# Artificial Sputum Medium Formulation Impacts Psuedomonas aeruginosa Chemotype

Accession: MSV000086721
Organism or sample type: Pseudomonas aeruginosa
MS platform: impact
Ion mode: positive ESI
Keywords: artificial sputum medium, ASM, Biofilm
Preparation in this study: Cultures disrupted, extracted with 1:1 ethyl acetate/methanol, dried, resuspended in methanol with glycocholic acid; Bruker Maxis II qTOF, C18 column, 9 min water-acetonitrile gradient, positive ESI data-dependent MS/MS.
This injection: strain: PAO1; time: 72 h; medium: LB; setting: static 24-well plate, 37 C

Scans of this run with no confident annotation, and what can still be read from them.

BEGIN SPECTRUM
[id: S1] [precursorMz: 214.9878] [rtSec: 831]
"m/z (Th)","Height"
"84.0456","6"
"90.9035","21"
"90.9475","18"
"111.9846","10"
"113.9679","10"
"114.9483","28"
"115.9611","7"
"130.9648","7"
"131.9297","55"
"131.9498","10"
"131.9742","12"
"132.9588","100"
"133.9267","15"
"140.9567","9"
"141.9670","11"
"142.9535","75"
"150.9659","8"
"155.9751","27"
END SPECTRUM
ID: Reads as inorganic or metal-containing ion. Estimated probability 0.80.

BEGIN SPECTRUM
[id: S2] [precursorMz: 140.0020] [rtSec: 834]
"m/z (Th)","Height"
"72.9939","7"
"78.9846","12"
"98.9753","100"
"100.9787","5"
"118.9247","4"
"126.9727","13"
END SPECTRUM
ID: Reads as inorganic or metal-containing ion. This scan alone may not settle the call. Estimated probability 0.78.

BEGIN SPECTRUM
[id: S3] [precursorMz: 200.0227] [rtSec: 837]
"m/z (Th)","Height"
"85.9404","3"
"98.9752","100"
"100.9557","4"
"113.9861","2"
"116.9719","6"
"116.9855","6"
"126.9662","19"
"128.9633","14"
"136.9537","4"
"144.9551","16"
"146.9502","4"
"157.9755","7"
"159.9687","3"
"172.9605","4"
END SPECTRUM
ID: Reads as inorganic or metal-containing ion. Estimated probability 0.80.

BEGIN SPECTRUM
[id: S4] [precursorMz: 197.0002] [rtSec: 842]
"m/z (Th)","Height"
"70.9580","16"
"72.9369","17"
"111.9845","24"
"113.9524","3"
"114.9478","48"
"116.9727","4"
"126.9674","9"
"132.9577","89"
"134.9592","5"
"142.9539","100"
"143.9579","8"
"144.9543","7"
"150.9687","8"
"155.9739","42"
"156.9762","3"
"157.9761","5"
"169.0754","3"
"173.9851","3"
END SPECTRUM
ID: Reads as inorganic or metal-containing ion. Estimated probability 0.80.

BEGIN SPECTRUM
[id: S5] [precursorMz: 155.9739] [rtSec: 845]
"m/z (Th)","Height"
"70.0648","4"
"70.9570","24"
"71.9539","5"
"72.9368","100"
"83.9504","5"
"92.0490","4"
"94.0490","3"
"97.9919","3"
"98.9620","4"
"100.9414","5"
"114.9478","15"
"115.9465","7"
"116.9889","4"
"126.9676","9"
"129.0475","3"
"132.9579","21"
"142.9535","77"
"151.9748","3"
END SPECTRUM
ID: Reads as inorganic or metal-containing ion. Estimated probability 0.80.

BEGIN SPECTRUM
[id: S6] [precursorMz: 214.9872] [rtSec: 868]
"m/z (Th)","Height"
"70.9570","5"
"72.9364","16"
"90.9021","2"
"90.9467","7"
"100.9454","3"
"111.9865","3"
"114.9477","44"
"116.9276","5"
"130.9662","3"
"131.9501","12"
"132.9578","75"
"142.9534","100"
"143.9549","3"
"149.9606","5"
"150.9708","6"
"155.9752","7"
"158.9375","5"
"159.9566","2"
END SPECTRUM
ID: Reads as inorganic or metal-containing ion. Estimated probability 0.80.

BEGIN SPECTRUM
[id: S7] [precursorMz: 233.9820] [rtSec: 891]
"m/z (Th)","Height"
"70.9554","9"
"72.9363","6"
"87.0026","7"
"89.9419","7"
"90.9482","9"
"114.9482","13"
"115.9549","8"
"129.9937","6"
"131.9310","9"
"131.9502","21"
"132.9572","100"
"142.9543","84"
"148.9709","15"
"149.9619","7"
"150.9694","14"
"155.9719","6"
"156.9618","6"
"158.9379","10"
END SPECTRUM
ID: Reads as inorganic or metal-containing ion. Estimated probability 0.80.

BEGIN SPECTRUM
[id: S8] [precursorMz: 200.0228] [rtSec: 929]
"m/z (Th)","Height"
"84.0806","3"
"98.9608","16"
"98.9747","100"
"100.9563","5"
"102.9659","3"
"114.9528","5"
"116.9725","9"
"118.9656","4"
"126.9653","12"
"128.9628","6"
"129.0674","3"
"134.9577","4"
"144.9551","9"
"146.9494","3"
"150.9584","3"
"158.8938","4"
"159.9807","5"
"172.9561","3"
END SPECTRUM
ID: Reads as inorganic or metal-containing ion. Estimated probability 0.80.

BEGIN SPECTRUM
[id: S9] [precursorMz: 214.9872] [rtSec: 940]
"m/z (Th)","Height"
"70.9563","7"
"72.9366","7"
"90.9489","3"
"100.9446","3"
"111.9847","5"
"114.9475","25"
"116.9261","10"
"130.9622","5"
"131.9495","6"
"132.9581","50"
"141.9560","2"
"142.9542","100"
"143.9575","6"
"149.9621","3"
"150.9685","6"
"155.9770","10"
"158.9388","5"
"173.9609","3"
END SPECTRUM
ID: Reads as inorganic or metal-containing ion. Estimated probability 0.80.

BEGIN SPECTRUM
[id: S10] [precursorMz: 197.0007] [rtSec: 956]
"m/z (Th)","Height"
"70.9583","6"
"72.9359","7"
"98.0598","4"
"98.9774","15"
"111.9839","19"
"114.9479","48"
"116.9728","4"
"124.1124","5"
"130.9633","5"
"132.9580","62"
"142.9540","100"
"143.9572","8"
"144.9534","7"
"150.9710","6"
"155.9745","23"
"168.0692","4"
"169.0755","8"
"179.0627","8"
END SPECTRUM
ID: Reads as inorganic or metal-containing ion. Estimated probability 0.80.
